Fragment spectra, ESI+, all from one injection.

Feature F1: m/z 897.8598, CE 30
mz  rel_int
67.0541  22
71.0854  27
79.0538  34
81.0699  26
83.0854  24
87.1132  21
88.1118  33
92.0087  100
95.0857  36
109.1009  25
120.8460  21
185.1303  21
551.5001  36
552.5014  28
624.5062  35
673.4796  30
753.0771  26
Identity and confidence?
Low-mass fragments fit 109.1009 C8H13+, 95.0857 C7H11+, 88.1118 C5H14N+, 83.0854 C6H11+, 81.0699 C6H9+, 79.0538 C6H7+, 71.0854 C5H11+, 67.0541 C5H7+. Observed at 25.2 min.

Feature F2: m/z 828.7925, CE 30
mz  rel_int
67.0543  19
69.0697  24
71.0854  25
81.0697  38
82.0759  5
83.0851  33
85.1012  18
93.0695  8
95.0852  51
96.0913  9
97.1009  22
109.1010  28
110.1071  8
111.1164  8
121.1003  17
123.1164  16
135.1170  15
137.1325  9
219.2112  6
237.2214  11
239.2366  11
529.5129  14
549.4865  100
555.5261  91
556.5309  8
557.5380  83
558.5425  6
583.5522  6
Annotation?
Low-mass fragments fit 137.1325 C10H17+, 135.1170 C10H15+, 123.1164 C9H15+, 121.1003 C9H13+, 111.1164 C8H15+, 109.1010 C8H13+, 97.1009 C7H13+, 95.0852 C7H11+, 93.0695 C7H9+, 85.1012 C6H13+, 83.0851 C6H11+, 81.0697 C6H9+, 71.0854 C5H11+, 69.0697 C5H9+, 67.0543 C5H7+. Observed at 25.3 min.

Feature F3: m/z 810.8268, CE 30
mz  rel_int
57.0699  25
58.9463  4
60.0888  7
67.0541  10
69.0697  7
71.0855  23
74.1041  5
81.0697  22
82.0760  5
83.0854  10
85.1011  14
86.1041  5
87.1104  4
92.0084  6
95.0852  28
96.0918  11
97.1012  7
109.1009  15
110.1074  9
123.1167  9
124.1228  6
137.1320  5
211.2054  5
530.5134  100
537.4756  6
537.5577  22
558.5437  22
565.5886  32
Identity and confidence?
Low-mass fragments fit 123.1167 C9H15+, 109.1009 C8H13+, 97.1012 C7H13+, 95.0852 C7H11+, 85.1011 C6H13+, 83.0854 C6H11+, 81.0697 C6H9+, 71.0855 C5H11+, 69.0697 C5H9+, 67.0541 C5H7+, 57.0699 C4H9+. Observed at 25.2 min.

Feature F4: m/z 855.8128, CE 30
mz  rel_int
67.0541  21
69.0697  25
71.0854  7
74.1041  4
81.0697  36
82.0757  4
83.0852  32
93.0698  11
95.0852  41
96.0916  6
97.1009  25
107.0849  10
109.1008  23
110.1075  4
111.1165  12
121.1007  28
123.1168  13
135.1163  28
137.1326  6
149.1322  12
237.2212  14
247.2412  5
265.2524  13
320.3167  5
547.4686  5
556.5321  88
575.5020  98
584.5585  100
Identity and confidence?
Low-mass fragments fit 149.1322 C11H17+, 137.1326 C10H17+, 135.1163 C10H15+, 123.1168 C9H15+, 121.1007 C9H13+, 111.1165 C8H15+, 109.1008 C8H13+, 107.0849 C8H11+, 97.1009 C7H13+, 95.0852 C7H11+, 93.0698 C7H9+, 83.0852 C6H11+, 81.0697 C6H9+, 71.0854 C5H11+, 69.0697 C5H9+, 67.0541 C5H7+. Observed at 25.3 min.

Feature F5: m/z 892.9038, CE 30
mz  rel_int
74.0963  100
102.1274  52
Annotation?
Low-mass fragments fit 102.1274 C6H16N+, 74.0963 C4H12N+. Observed at 25.2 min.

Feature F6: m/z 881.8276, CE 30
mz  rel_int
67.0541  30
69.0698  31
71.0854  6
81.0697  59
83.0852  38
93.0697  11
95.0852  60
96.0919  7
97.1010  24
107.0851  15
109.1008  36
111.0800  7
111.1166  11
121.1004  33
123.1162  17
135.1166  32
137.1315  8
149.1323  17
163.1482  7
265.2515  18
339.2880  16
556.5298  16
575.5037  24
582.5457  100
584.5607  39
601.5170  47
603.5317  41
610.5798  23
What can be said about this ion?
Low-mass fragments fit 163.1482 C12H19+, 149.1323 C11H17+, 135.1166 C10H15+, 123.1162 C9H15+, 121.1004 C9H13+, 111.1166 C8H15+, 111.0800 C7H11O+, 109.1008 C8H13+, 107.0851 C8H11+, 97.1010 C7H13+, 95.0852 C7H11+, 93.0697 C7H9+, 83.0852 C6H11+, 81.0697 C6H9+, 71.0854 C5H11+, 69.0698 C5H9+, 67.0541 C5H7+. Observed at 25.3 min.

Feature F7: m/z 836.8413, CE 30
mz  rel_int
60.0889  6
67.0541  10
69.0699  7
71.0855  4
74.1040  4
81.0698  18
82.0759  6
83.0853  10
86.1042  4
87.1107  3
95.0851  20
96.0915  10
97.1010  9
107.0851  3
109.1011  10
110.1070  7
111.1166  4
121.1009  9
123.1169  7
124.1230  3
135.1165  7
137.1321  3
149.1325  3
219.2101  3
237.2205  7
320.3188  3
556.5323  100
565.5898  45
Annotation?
Best ion formula, uncertain: C54H110NO4+. Observed at 25.2 min.

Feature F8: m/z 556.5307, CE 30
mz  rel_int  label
55.0542  22  C4H7+
57.0698  22  C4H9+
60.0888  17
67.0541  37  C5H7+
69.0697  36  C5H9+
71.0855  14  C5H11+
74.1042  11
79.0538  7  C6H7+
81.0698  67  C6H9+
82.0760  13
83.0851  42  C6H11+
86.1041  9
93.0698  15  C7H9+
95.0852  58  C7H11+
96.0915  18
97.1008  29  C7H13+
107.0852  14  C8H11+
109.1009  28  C8H13+
110.1070  12
111.1165  8  C8H15+
121.1009  33  C9H13+
123.1165  20  C9H15+
135.1165  29  C10H15+
137.1326  12  C10H17+
149.1326  11  C11H17+
219.2105  9  C16H27+
237.2215  11  C16H29O+
556.5316  100  precursor
Best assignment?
Best ion formula, uncertain: C34H70NO4+. Observed at 25.3 min.

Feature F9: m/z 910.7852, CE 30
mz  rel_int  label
81.0698  19  C6H9+
83.0855  14  C6H11+
88.1117  85
88.9884  13
89.1153  23
92.0089  28
95.0855  27  C7H11+
109.1004  15  C8H13+
470.0190  14
563.2039  15
592.8796  14
675.2537  16
696.5555  13  C44H74NO5+
730.0026  15
910.7807  100  precursor
What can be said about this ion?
Best ion formula, uncertain: C58H104NO6+. Observed at 25.2 min.

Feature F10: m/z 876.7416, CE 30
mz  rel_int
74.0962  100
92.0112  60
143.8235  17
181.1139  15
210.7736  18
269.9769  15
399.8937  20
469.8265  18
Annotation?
Best ion formula, uncertain: C52H103KNO6+. Another ion of the same compound would help confirm this. Observed at 25.2 min.

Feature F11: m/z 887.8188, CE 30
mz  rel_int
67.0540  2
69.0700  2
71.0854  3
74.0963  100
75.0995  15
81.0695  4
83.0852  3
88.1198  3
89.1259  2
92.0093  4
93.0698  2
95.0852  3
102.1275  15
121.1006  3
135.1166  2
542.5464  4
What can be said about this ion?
Low-mass fragments fit 102.1275 C6H16N+, 74.0963 C4H12N+. The spectrum may be mixed. Observed at 25.3 min.

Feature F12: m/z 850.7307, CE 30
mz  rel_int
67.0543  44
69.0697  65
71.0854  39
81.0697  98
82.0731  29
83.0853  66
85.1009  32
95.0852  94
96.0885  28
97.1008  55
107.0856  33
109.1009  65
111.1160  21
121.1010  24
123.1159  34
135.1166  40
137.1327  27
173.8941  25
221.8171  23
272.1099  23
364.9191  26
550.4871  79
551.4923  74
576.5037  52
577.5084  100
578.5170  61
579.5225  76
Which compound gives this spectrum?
Low-mass fragments fit 137.1327 C10H17+, 135.1166 C10H15+, 121.1010 C9H13+, 111.1160 C8H15+, 109.1009 C8H13+, 107.0856 C8H11+, 97.1008 C7H13+, 95.0852 C7H11+, 85.1009 C6H13+, 83.0853 C6H11+, 81.0697 C6H9+, 71.0854 C5H11+, 69.0697 C5H9+, 67.0543 C5H7+. Observed at 25.3 min.

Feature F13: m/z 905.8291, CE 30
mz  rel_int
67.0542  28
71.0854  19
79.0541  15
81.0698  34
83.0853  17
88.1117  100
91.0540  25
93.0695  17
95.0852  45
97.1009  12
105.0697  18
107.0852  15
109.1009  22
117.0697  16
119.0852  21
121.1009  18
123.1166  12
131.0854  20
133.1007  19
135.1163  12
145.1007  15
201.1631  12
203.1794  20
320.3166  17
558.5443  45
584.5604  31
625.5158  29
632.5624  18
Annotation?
Low-mass fragments fit 145.1007 C11H13+, 135.1163 C10H15+, 133.1007 C10H13+, 131.0854 C10H11+, 123.1166 C9H15+, 121.1009 C9H13+, 119.0852 C9H11+, 117.0697 C9H9+, 109.1009 C8H13+, 107.0852 C8H11+, 105.0697 C8H9+, 97.1009 C7H13+, 95.0852 C7H11+, 93.0695 C7H9+, 91.0540 C7H7+, 88.1117 C5H14N+, 83.0853 C6H11+, 81.0698 C6H9+, 79.0541 C6H7+, 71.0854 C5H11+, 67.0542 C5H7+. Observed at 25.2 min.

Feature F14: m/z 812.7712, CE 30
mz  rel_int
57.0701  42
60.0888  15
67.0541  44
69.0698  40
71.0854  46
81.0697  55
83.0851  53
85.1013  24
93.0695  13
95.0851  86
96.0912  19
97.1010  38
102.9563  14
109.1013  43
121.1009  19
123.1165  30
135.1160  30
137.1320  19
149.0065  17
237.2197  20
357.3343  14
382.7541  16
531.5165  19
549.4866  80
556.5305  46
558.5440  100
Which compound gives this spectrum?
Low-mass fragments fit 137.1320 C10H17+, 135.1160 C10H15+, 123.1165 C9H15+, 121.1009 C9H13+, 109.1013 C8H13+, 97.1010 C7H13+, 95.0851 C7H11+, 93.0695 C7H9+, 85.1013 C6H13+, 83.0851 C6H11+, 81.0697 C6H9+, 71.0854 C5H11+, 69.0698 C5H9+, 67.0541 C5H7+, 57.0701 C4H9+. Observed at 25.3 min.

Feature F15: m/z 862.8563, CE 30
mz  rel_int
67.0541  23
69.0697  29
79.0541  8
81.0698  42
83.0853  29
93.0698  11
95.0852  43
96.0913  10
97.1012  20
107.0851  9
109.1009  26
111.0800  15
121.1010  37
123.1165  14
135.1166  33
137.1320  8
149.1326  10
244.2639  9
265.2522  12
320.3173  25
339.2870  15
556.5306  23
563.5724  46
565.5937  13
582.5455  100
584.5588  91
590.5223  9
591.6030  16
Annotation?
Low-mass fragments fit 149.1326 C11H17+, 137.1320 C10H17+, 135.1166 C10H15+, 123.1165 C9H15+, 121.1010 C9H13+, 111.0800 C7H11O+, 109.1009 C8H13+, 107.0851 C8H11+, 97.1012 C7H13+, 95.0852 C7H11+, 93.0698 C7H9+, 83.0853 C6H11+, 81.0698 C6H9+, 79.0541 C6H7+, 69.0697 C5H9+, 67.0541 C5H7+. Observed at 25.2 min.

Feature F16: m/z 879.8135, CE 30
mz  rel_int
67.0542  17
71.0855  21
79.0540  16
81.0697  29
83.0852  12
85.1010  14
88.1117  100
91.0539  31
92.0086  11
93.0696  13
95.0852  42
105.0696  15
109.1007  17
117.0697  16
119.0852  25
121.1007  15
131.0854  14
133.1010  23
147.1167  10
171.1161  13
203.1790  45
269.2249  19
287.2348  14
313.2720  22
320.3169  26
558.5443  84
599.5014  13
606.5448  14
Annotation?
Low-mass fragments fit 171.1161 C13H15+, 147.1167 C11H15+, 133.1010 C10H13+, 131.0854 C10H11+, 121.1007 C9H13+, 119.0852 C9H11+, 117.0697 C9H9+, 109.1007 C8H13+, 105.0696 C8H9+, 95.0852 C7H11+, 93.0696 C7H9+, 91.0539 C7H7+, 88.1117 C5H14N+, 85.1010 C6H13+, 83.0852 C6H11+, 81.0697 C6H9+, 79.0540 C6H7+, 71.0855 C5H11+, 67.0542 C5H7+. Observed at 25.2 min.

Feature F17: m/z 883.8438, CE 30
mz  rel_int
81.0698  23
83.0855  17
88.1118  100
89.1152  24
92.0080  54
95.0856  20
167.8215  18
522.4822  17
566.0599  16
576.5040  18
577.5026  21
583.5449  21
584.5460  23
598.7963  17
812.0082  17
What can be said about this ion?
Low-mass fragments fit 95.0856 C7H11+, 88.1118 C5H14N+, 83.0855 C6H11+, 81.0698 C6H9+. Observed at 25.2 min.

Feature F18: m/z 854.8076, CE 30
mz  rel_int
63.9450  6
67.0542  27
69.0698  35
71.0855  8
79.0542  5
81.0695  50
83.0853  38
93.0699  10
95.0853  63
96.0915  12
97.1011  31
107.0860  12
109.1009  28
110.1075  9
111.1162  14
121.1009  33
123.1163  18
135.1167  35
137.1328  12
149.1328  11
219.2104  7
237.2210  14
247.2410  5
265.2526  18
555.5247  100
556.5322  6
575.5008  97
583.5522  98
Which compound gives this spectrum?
Low-mass fragments fit 135.1167 C10H15+, 123.1163 C9H15+, 121.1009 C9H13+, 111.1162 C8H15+, 109.1009 C8H13+, 97.1011 C7H13+, 95.0853 C7H11+, 93.0699 C7H9+, 83.0853 C6H11+, 81.0695 C6H9+, 79.0542 C6H7+, 71.0855 C5H11+, 69.0698 C5H9+, 67.0542 C5H7+. Observed at 25.3 min.

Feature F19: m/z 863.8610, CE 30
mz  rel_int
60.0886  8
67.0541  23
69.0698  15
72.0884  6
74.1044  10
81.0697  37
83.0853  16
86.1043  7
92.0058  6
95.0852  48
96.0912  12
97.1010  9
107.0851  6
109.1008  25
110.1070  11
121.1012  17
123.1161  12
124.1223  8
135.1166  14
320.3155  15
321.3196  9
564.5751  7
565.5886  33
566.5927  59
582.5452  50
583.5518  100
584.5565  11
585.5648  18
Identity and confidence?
Low-mass fragments fit 135.1166 C10H15+, 123.1161 C9H15+, 121.1012 C9H13+, 109.1008 C8H13+, 107.0851 C8H11+, 97.1010 C7H13+, 95.0852 C7H11+, 83.0853 C6H11+, 81.0697 C6H9+, 69.0698 C5H9+, 67.0541 C5H7+. Observed at 25.3 min.

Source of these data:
Source: Mus musculus
Instrument: Thermo Q Exactive Orbitrap
Time: 96 h
Dose: 100 uM
Treatment: iso-FA 16:0[D7] tracer
Material: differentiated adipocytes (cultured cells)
Genotype: Bckdha knockout
Cobalamin: 500 nM
Strain: 3T3-L1
Project: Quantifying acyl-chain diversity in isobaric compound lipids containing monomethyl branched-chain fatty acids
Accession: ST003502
